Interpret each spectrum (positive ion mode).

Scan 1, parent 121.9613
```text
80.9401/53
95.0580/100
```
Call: Likely inorganic or metal-containing ion. This scan alone may not settle the call. Eluted at 595 s.

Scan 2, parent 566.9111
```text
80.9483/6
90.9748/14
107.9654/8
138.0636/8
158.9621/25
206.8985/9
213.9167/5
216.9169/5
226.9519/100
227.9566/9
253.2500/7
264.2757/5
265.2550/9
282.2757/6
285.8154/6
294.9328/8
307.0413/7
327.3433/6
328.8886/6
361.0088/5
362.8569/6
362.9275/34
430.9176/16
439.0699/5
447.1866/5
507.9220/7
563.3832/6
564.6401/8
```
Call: Likely inorganic or metal-containing ion. Eluted at 594 s.

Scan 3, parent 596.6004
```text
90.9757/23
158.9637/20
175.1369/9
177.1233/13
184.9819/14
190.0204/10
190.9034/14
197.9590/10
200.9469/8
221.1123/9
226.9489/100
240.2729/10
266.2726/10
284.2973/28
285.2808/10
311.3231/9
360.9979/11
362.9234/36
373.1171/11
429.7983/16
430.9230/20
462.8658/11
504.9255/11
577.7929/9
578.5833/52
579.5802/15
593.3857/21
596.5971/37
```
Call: Composition C38H78NO3+; not identified further. This scan alone may not settle the call. Much of the strong signal is not assigned to this ion. Eluted at 583 s.

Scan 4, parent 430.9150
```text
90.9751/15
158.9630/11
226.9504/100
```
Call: Likely inorganic or metal-containing ion. Eluted at 579 s.

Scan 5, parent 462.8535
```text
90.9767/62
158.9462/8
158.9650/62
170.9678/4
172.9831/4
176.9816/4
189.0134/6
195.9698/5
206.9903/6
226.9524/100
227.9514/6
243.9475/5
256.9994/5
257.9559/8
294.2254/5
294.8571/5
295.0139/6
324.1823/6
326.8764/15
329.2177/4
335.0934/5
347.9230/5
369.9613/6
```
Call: Likely inorganic or metal-containing ion. Eluted at 590 s.

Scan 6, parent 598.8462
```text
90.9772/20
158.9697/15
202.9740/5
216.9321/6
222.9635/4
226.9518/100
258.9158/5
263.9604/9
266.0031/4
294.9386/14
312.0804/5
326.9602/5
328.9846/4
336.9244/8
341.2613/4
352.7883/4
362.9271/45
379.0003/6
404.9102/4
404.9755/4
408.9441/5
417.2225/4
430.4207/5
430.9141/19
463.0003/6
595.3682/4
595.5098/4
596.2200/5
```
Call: Likely inorganic or metal-containing ion. Eluted at 595 s.

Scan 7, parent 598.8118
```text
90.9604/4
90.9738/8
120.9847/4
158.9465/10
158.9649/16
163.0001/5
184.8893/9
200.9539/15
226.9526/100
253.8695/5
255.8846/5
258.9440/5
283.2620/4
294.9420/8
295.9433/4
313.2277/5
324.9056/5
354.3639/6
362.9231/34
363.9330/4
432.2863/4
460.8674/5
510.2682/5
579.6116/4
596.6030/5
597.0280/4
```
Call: Likely inorganic or metal-containing ion. Eluted at 597 s.

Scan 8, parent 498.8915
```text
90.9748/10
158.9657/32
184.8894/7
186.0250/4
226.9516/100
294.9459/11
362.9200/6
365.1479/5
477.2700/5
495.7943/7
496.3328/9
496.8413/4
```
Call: Likely inorganic or metal-containing ion. Eluted at 591 s.

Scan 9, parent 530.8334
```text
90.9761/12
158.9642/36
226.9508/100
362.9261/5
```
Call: Likely inorganic or metal-containing ion. Eluted at 592 s.

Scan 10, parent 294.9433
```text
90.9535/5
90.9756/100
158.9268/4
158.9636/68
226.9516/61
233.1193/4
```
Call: Likely inorganic or metal-containing ion. Eluted at 599 s.

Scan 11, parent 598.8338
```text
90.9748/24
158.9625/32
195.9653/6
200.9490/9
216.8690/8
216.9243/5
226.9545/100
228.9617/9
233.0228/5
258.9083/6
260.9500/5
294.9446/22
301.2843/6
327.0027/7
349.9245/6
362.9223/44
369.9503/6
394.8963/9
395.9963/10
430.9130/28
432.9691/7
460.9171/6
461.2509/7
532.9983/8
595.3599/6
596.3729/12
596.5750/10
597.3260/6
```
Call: Likely inorganic or metal-containing ion. Eluted at 600 s.

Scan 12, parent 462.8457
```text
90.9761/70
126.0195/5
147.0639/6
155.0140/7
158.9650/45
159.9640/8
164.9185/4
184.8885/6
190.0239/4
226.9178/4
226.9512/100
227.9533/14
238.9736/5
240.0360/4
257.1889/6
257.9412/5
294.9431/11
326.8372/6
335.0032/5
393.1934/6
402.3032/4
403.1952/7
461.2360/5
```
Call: Likely inorganic or metal-containing ion. This scan alone may not settle the call. Eluted at 581 s.

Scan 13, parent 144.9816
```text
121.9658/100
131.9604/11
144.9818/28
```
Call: Likely inorganic or metal-containing ion. Eluted at 602 s.

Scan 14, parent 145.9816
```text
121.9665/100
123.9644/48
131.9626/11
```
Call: Likely inorganic or metal-containing ion. Eluted at 597 s.

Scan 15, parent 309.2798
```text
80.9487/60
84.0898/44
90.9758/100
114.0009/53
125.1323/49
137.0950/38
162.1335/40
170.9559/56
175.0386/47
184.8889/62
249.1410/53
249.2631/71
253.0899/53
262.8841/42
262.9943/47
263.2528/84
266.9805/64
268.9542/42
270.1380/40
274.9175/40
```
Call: Ion formula probably C20H37O2+. Eluted at 584 s.

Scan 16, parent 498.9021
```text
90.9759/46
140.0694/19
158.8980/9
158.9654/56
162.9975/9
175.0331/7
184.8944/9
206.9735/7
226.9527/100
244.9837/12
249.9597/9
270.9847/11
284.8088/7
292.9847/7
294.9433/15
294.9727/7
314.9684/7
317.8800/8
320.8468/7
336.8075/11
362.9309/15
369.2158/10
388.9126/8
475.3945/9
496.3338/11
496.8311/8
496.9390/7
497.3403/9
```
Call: Likely inorganic or metal-containing ion. Eluted at 584 s.

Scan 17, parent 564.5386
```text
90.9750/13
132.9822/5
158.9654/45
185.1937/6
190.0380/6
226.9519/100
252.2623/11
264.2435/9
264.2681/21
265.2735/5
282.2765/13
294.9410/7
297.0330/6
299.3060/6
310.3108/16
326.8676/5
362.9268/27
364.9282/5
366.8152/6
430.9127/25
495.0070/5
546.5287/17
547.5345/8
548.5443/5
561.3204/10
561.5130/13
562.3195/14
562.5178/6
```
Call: Composition C36H70NO3+; not identified further. This scan alone may not settle the call. Much of the strong signal is not assigned to this ion. Eluted at 589 s.

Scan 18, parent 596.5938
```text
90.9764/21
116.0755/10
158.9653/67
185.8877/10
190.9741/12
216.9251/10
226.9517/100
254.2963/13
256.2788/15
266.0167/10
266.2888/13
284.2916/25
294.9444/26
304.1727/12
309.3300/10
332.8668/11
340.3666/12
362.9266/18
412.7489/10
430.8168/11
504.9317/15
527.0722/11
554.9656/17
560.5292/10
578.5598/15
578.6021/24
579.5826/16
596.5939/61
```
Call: Likely inorganic or metal-containing ion. Eluted at 584 s.

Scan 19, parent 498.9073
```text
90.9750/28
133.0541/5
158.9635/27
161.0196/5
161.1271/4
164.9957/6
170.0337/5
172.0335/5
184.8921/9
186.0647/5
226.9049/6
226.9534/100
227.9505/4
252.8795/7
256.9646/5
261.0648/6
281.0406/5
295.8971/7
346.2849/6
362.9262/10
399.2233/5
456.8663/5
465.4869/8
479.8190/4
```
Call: Likely inorganic or metal-containing ion. This scan alone may not settle the call. Eluted at 590 s.

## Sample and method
Source: Homo sapiens
Instrument: impact
Sample: extract: ethanol-water (9:1); material: feces; clinical group: healthy; time: day 2; method: C18 reverse phase, ESI positive, Maxis Impact HD
Title: Malawi Legume Study
Keywords: Stool, metabolomics
Repository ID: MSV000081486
